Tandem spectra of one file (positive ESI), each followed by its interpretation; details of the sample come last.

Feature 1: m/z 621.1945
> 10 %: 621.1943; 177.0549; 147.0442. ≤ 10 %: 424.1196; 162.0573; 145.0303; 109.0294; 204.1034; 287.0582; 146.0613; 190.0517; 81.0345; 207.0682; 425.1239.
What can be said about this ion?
Tentative composition C31H34NaO12+. A better scan would help confirm this. RT = 3.5 min

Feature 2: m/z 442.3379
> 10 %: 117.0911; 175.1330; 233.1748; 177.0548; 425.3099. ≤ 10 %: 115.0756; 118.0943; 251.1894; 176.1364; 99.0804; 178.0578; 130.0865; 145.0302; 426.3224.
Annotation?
Likely PPG (7), CC(O)COC(C)COC(C)COC(C)COC(C)COC(C)COC(C)CO (C21H44O8, [M+NH4]+). Estimated probability 0.75. RT = 3.5 min.
Ranked candidates for C21H44O8 [M+NH4]+: PPG (7), CC(O)COC(C)COC(C)COC(C)COC(C)COC(C)COC(C)CO, p=75% | CC(O)COCC(C)OCC(C)OCC(C)OCC(C)OCC(C)OCC(C)O, p=4% | other, p=21%
Peak formulas, by exact mass: 425.3099 C21H45O8+ (NH3 lost) | 233.1748 C12H25O4+ | 175.1330 C9H19O3+ | 117.0911 C6H13O2+ | 115.0756 C6H11O2+ | 99.0804 C6H11O+

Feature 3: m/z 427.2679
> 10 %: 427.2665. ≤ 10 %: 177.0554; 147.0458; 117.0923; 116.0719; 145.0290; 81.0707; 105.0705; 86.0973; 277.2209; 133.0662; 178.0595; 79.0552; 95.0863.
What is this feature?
By mass alone: 105.0705 C8H9+, 95.0863 C7H11+, 86.0973 C5H12N+, 81.0707 C6H9+, 79.0552 C6H7+. Possible markers: 86.0973 (leucine or isoleucine immonium). Formula: undetermined. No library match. RT = 3.5 min

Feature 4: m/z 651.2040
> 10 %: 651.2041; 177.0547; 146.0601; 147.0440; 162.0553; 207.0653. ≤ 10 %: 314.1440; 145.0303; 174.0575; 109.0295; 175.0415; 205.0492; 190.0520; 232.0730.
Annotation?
Formula: undetermined. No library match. RT = 3.4 min

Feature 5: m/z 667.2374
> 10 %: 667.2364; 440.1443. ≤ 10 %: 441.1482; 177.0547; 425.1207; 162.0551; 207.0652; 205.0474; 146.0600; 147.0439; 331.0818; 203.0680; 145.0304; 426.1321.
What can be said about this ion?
Tentatively COc1cc(C(O)C(CO)Oc2c(OC)cc(C3OCC4C(c5cc(OC)c(O)c(OC)c5)OCC34)cc2OC)cc(OC)c1O or a related isomer (C33H40O13, [M+Na]+). Estimated probability 0.51. RT = 3.4 min.
Ranked candidates for C33H40O13 [M+Na]+: COc1cc(C(O)C(CO)Oc2c(OC)cc(C3OCC4C(c5cc(OC)c(O)c(OC)c5)OCC34)cc2OC)cc(OC)c1O, p=11% | COc1cc(C2OCC3C(c4cc(OC)c(OC(CO)C(O)c5ccc(OC)c(O)c5OC)c(OC)c4)OCC23)cc(OC)c1O, p=3% | other, p=86%
Peak formulas, by exact mass: 667.2364 precursor | 425.1207 C21H22NaO8+ | 331.0818 C17H15O7+ | 207.0652 C11H11O4+ | 205.0474 C9H10NaO4+ | 203.0680 C10H12NaO3+ | 177.0547 C10H9O3+ | 147.0439 C9H7O2+

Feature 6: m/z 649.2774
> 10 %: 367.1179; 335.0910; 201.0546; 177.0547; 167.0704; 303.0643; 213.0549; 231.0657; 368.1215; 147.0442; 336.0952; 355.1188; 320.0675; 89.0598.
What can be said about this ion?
C35H41N2O10+; most likely C35H40N2O10 as [M+H]+. No structure assigned. Estimated probability 0.84. RT = 3.5 min.
Ranked candidates for C35H40N2O10 [M+H]+: COc1cc(C=CC(=O)NCCCCNC(=O)C=Cc2cc(OC)c3c(c2)C(CO)C(c2cc(OC)c(O)c(OC)c2)O3)ccc1O (in silico), p=10% | other, p=90%
Peak formulas, by exact mass: 367.1179 C21H19O6+ | 355.1188 C20H19O6+ | 335.0910 C20H15O5+ | 320.0675 C19H12O5+• | 303.0643 C19H11O4+ | 231.0657 C13H11O4+ | 213.0549 C13H9O3+ | 201.0546 C12H9O3+ | 177.0547 C10H9O3+ | 167.0704 C9H11O3+ | 147.0442 C9H7O2+

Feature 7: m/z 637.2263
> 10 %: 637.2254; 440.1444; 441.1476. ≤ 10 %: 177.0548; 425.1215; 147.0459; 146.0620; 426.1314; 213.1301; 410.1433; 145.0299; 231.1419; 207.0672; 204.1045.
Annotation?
C32H38NaO12+; most likely C32H38O12 as [M+Na]+. No structure assigned. Estimated probability 0.88. RT = 3.4 min.
Ranked candidates for C32H38O12 [M+Na]+: buddlenol C, COc1cc(C(O)C(CO)Oc2c(OC)cc(C3OCC4C(c5cc(OC)c(O)c(OC)c5)OCC34)cc2OC)ccc1O, p=44% | COc1cc(C(O)C(OC)Oc2c(OC)cc(C3OCC4C(c5cc(OC)c(O)c(OC)c5)OCC34)cc2OC)ccc1O, p=4% | COc1cc(C(O)C(CO)Oc2c(OC)cc(C3OC(c4cc(OC)c(O)c(OC)c4)C4COCC34)cc2OC)ccc1O, p=4% | COc1cc(C2OCC3C(c4cc(OC)c(OC(CO)C(O)c5cccc(O)c5OC)c(OC)c4)OCC23)cc(OC)c1O, p=4% | COc1ccc(C(O)C(CO)Oc2c(OC)cc(C3OCC4C(c5cc(OC)c(O)c(OC)c5)OCC34)cc2OC)cc1O, p=3% | other, p=41%
Peak formulas, by exact mass: 637.2254 precursor | 177.0548 C10H9O3+

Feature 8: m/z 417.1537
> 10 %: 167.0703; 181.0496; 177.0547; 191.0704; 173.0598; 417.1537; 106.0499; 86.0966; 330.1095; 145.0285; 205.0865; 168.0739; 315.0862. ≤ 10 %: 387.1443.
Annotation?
By mass alone: 106.0499 C3H8NO3+, 86.0966 C5H12N+. Formula: undetermined. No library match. RT = 3.4 min

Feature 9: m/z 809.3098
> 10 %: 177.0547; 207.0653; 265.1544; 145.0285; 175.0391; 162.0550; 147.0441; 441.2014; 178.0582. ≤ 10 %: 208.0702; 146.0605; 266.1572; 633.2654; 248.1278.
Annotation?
Tentative composition C41H49N2O15+. Estimated probability 0.85. RT = 3.4 min.
Peak formulas, by exact mass: 633.2654 C31H41N2O12+ (C10H8O3 lost) | 441.2014 C24H29N2O6+ | 265.1544 C14H21N2O3+ | 248.1278 C14H18NO3+ | 207.0653 C11H11O4+ | 177.0547 C10H9O3+ | 175.0391 C10H7O3+ | 162.0550 C9H8NO2+ | 147.0441 C9H7O2+ | 146.0605 C9H8NO+ | 145.0285 C9H5O2+

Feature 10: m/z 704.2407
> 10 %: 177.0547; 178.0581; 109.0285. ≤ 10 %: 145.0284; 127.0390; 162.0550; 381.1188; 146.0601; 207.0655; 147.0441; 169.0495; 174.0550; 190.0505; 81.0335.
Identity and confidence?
C30H42NO18+; most likely C30H38O18 as [M+NH4]+. No structure assigned. Estimated probability 0.82. RT = 3.2 min.
Ranked candidates for C30H38O18 [M+NH4]+: COc1cc(C=CC(=O)OCC2OC(COC(C)=O)(OC3OC(COC(C)=O)C(OC(C)=O)C(O)C3OC(C)=O)C(O)C2O)ccc1O, p=11% | COc1cc(C=CC(=O)OC2C(O)C(CO)OC2(COC(C)=O)OC2OC(COC(C)=O)C(O)C(OC(C)=O)C2OC(C)=O)ccc1O, p=6% | COc1cc(C=CC(=O)OCC2OC(COC(C)=O)(OC3OC(COC(C)=O)C(OC(C)=O)C(OC(C)=O)C3O)C(O)C2O)ccc1O (in silico), p=3% | other, p=80%
Peak formulas, by exact mass: 177.0547 C10H9O3+ | 162.0550 C9H8NO2+ | 145.0284 C9H5O2+ | 127.0390 C6H7O3+ | 109.0285 C6H5O2+

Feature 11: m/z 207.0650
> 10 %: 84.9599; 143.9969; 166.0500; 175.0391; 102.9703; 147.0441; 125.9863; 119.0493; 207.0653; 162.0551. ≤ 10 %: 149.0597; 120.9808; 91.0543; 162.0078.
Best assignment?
Likely calcium adduct ion: CaC5H15N2O4+. Possibly formed in the source. Estimated probability 0.87. RT = 3.3 min

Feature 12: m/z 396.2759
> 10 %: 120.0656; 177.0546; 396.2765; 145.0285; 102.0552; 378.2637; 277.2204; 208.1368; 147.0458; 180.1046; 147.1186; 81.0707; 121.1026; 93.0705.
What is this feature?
C22H38NO5+; most likely C22H37NO5 as [M+H]+. No structure assigned. Estimated probability 0.78. RT = 3.4 min.
Peak formulas, by exact mass: 396.2765 precursor | 378.2637 C22H36NO4+ (H2O lost) | 177.0546 C10H9O3+ | 145.0285 C9H5O2+ | 120.0656 C4H10NO3+ | 102.0552 C4H8NO2+ | 93.0705 C7H9+ | 81.0707 C6H9+

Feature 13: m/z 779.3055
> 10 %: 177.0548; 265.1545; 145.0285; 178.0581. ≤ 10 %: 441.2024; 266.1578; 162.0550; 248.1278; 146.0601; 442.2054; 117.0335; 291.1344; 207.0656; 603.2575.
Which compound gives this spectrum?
C40H47N2O14+; most likely C40H46N2O14 as [M+H]+. No structure assigned. Estimated probability 0.88. RT = 3.4 min.
Peak formulas, by exact mass: 441.2024 C24H29N2O6+ | 265.1545 C14H21N2O3+ | 177.0548 C10H9O3+ | 145.0285 C9H5O2+

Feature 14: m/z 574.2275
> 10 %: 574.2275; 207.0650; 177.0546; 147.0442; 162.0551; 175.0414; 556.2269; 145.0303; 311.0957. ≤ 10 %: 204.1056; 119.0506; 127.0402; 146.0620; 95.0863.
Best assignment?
C28H33N5NaO7+; most likely C28H33N5O7 as [M+Na]+. No structure assigned. A better scan would help confirm this. Estimated probability 0.75. RT = 3.4 min.
Ranked candidates for C28H33N5O7 [M+Na]+: COC(=O)CNC(=O)C(Cc1ccccc1)NC(=O)C(Cc1c[nH]c2ccccc12)NC(=O)C(CO)NC(C)=O (in silico), p=11% | other, p=89%
Peak formulas, by exact mass: 574.2275 precursor | 311.0957 C10H16N4NaO6+ | 177.0546 C10H9O3+ | 162.0551 C9H8NO2+ | 147.0442 C9H7O2+ | 127.0402 C7H6NNa+• | 95.0863 C7H11+

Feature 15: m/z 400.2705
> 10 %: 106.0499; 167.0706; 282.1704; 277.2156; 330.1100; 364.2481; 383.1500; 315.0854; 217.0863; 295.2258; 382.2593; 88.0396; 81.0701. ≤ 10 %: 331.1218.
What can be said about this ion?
C21H38NO6+; most likely C21H37NO6 as [M+H]+. No structure assigned. Estimated probability 0.73. RT = 3.5 min.
Peak formulas, by exact mass: 382.2593 C21H36NO5+ (H2O lost) | 364.2481 C21H34NO4+ (2 H2O lost) | 295.2258 C18H31O3+ (C3H7NO3 lost) | 282.1704 C15H24NO4+ (C6H14O2 lost) | 277.2156 C18H29O2+ (C3H9NO4 lost) | 217.0863 C13H13O3+ (C8H25NO3 lost) | 167.0706 C9H11O3+ | 106.0499 C3H8NO3+ | 88.0396 C3H6NO2+ | 81.0701 C6H9+

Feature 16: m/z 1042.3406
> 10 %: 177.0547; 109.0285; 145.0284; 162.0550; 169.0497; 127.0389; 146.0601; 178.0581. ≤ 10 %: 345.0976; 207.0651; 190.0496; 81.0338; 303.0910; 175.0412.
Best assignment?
Tentative composition C46H60NO26+. Estimated probability 0.61. RT = 3.5 min.
Peak formulas, by exact mass: 345.0976 C18H17O7+ | 207.0651 C11H11O4+ | 190.0496 C10H8NO3+ | 177.0547 C10H9O3+ | 169.0497 C8H9O4+ | 162.0550 C9H8NO2+ | 145.0284 C9H5O2+ | 127.0389 C6H7O3+ | 109.0285 C6H5O2+ | 81.0338 C5H5O+

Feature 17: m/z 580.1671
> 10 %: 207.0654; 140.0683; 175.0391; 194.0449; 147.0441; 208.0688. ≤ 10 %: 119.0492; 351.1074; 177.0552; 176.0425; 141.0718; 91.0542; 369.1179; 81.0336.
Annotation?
Tentative composition C26H30NO14+. Estimated probability 0.51. RT = 3.2 min.
Peak formulas, by exact mass: 351.1074 C17H19O8+ | 207.0654 C11H11O4+ | 194.0449 C9H8NO4+ | 177.0552 C10H9O3+ | 175.0391 C10H7O3+ | 147.0441 C9H7O2+ | 119.0492 C8H7O+

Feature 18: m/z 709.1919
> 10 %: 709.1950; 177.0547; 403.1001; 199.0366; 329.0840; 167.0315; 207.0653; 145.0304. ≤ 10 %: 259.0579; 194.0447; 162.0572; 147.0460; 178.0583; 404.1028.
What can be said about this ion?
Tentatively COc1cc(C=CC(=O)OC2C(O)C(CO)OC2(COC(C)=O)OC2OC(COC(C)=O)C(O)C(OC(C)=O)C2OC(C)=O)ccc1O or a related isomer (C30H38O18, [M+Na]+). Likely class: Carboxylic acids and derivatives. Estimated probability 0.51. RT = 3.2 min.
Peak formulas, by exact mass: 709.1950 precursor | 403.1001 C18H20NaO9+ | 329.0840 C12H18NaO9+ | 259.0579 C12H12NaO5+ | 207.0653 C11H11O4+ | 199.0366 C10H8NaO3+ | 177.0547 C10H9O3+ | 167.0315 C6H8NaO4+

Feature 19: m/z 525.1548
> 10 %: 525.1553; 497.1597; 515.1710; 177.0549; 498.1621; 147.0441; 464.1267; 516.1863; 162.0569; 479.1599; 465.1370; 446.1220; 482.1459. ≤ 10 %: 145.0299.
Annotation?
Mass differences fit CO to 497.1597. Formula: undetermined. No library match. RT = 3.2 min

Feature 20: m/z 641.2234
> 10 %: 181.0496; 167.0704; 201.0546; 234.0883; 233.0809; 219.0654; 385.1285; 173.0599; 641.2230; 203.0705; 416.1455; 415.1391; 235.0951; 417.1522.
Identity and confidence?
C33H37O13+; most likely C33H36O13 as [M+H]+. No structure assigned. Estimated probability 0.78. RT = 3.3 min.
Peak formulas, by exact mass: 641.2230 precursor | 416.1455 C22H24O8+• | 415.1391 C22H23O8+ | 385.1285 C21H21O7+ | 234.0883 C13H14O4+• | 233.0809 C13H13O4+ | 219.0654 C12H11O4+ | 203.0705 C12H11O3+ | 201.0546 C12H9O3+ | 181.0496 C9H9O4+ | 173.0599 C11H9O2+ | 167.0704 C9H11O3+

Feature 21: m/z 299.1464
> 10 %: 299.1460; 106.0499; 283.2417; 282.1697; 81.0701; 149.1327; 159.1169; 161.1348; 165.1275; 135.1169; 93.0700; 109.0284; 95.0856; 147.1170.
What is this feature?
By mass alone: 159.1169 C12H15+, 149.1327 C11H17+, 147.1170 C11H15+, 135.1169 C10H15+, 106.0499 C3H8NO3+, 95.0856 C7H11+, 93.0700 C7H9+, 81.0701 C6H9+. Formula: undetermined. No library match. RT = 3.3 min

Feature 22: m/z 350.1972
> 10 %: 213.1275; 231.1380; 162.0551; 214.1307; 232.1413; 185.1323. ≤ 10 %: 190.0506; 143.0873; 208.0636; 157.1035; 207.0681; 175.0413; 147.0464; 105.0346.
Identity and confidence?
Tentative composition C19H28NO5+. Estimated probability 0.65. RT = 3.4 min.
Peak formulas, by exact mass: 231.1380 C15H19O2+ (C4H9NO3 lost) | 213.1275 C15H17O+ (C4H11NO4 lost) | 190.0506 C10H8NO3+ (C9H20O2 lost) | 185.1323 C14H17+ (C5H11NO5 lost) | 162.0551 C9H8NO2+ (C10H20O3 lost)

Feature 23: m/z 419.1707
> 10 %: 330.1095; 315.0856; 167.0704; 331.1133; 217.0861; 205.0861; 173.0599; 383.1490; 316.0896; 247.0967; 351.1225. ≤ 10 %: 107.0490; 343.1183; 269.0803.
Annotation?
[M+H]+ of C22H26O8; probably syringaresinol, COc1cc(C2OCC3C(c4cc(OC)c(O)c(OC)c4)OCC23)cc(OC)c1O or a near isomer. Estimated probability 0.80. RT = 3.2 min.
Ranked candidates for C22H26O8 [M+H]+: syringaresinol, COc1cc(C2OCC3C(c4cc(OC)c(O)c(OC)c4)OCC23)cc(OC)c1O, p=42% | other, p=58%
Peak formulas, by exact mass: 383.1490 C22H23O6+ (2 H2O lost) | 351.1225 C21H19O5+ (CH8O3 lost) | 343.1183 C19H19O6+ (C3H8O2 lost) | 330.1095 C18H18O6+• | 315.0856 C17H15O6+ (C5H12O2 lost) | 269.0803 C16H13O4+ (C6H14O4 lost) | 247.0967 C14H15O4+ (C8H12O4 lost) | 217.0861 C13H13O3+ | 205.0861 C12H13O3+ | 173.0599 C11H9O2+ | 167.0704 C9H11O3+ | 107.0490 C7H7O+

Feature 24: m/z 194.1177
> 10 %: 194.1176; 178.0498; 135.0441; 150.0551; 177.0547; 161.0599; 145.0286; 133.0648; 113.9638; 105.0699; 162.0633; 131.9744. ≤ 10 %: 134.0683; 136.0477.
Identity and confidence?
Tentative composition C11H16NO2+. Possibly formed in the source. RT = 3.2 min

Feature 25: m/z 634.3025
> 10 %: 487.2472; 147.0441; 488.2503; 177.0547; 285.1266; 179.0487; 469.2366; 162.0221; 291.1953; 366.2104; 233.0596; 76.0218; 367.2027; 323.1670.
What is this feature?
C28H48N3O11S+; most likely C28H47N3O11S as [M+H]+. No structure assigned. Estimated probability 0.75. RT = 3.4 min.
Ranked candidates for C28H47N3O11S [M+H]+: CCCCCC(O)C=CC1C(SCC(NC(=O)CCC(N)C(=O)O)C(=O)NCC(=O)O)CC(O)C1CC(O)CCC(=O)O (in silico), p=15% | other, p=85%
Peak formulas, by exact mass: 487.2472 C23H39N2O7S+ (C5H9NO4 lost) | 469.2366 C23H37N2O6S+ (C5H11NO5 lost) | 323.1670 C18H27O3S+ | 291.1953 C18H27O3+ | 177.0547 C10H9O3+ | 162.0221 C5H8NO3S+ | 147.0441 C9H7O2+ | 76.0218 C2H6NS+

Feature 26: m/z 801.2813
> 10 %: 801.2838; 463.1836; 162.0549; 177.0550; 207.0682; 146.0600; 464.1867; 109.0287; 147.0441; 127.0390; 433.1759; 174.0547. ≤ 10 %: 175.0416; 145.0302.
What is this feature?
C40H46N2NaO14+; most likely C40H46N2O14 as [M+Na]+. No structure assigned. Another ion of the same compound would help confirm this. Estimated probability 0.71. RT = 3.3 min.
Peak formulas, by exact mass: 801.2838 precursor | 207.0682 C14H9NO+• | 177.0550 C10H9O3+ | 174.0547 C10H8NO2+ | 162.0549 C9H8NO2+ | 147.0441 C9H7O2+ | 146.0600 C9H8NO+ | 127.0390 C6H7O3+ | 109.0287 C6H5O2+

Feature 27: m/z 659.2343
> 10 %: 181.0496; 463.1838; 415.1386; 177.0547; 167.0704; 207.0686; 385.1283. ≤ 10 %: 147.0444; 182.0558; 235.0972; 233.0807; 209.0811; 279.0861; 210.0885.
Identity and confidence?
C33H39O14+; most likely C33H38O14 as [M+H]+. No structure assigned. Estimated probability 0.75. RT = 3.4 min.
Peak formulas, by exact mass: 463.1838 C20H31O12+ (C13H8O2 lost) | 415.1386 C22H23O8+ | 385.1283 C21H21O7+ | 279.0861 C14H15O6+ | 235.0972 C13H15O4+ | 233.0807 C13H13O4+ | 209.0811 C11H13O4+ | 181.0496 C9H9O4+ | 177.0547 C10H9O3+ | 167.0704 C9H11O3+ | 147.0444 C9H7O2+

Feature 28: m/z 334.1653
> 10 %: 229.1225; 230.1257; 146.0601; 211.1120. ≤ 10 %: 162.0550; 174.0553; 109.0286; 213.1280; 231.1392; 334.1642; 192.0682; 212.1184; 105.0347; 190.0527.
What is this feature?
C18H24NO5+; most likely C18H23NO5 as [M+H]+. No structure assigned. Estimated probability 0.74. RT = 3.3 min.
Peak formulas, by exact mass: 334.1642 precursor | 229.1225 C15H17O2+ (C3H7NO3 lost) | 211.1120 C15H15O+ (C3H9NO4 lost) | 174.0553 C10H8NO2+ (C8H16O3 lost) | 162.0550 C9H8NO2+ (C9H16O3 lost) | 146.0601 C9H8NO+ (C9H16O4 lost)

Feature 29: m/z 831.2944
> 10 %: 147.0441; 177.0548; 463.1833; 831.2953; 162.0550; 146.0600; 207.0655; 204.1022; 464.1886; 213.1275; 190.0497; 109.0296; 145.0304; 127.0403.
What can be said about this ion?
Tentative composition C41H48N2NaO15+. Another ion of the same compound would help confirm this. Estimated probability 0.80. RT = 3.3 min.
Peak formulas, by exact mass: 831.2953 precursor | 213.1275 C15H17O+ | 207.0655 C11H11O4+ | 204.1022 C12H14NO2+ | 190.0497 C10H8NO3+ | 177.0548 C10H9O3+ | 162.0550 C9H8NO2+ | 147.0441 C9H7O2+ | 146.0600 C9H8NO+ | 127.0403 C7H6NNa+•

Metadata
Source: Zea mays with Bacillus subtilis
Acquired on: Q-Exactive
Study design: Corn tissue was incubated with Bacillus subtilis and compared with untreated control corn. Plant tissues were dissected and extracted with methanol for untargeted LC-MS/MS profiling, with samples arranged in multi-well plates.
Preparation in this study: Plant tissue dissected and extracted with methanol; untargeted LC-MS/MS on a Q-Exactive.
Treatment: Bacillus subtilis inoculation
Extract: methanol
Material: corn plant tissue
Dataset: Corn-Bacillus Interaction V
Accession: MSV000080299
